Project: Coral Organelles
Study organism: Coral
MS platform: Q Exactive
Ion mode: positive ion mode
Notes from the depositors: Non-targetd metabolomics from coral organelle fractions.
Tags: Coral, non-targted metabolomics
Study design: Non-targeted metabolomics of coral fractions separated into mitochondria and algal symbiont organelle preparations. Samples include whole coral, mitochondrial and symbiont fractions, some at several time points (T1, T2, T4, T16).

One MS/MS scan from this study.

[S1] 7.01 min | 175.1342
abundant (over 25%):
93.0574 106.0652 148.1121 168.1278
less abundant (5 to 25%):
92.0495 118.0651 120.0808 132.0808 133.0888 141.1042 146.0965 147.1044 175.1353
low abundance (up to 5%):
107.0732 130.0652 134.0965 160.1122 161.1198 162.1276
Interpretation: Small ions: 148.1121 C10H14N+, 146.0965 C10H12N+, 132.0808 C9H10N+, 120.0808 C8H10N+, 118.0651 C8H8N+, 106.0652 C7H8N+. No confident formula. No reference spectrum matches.
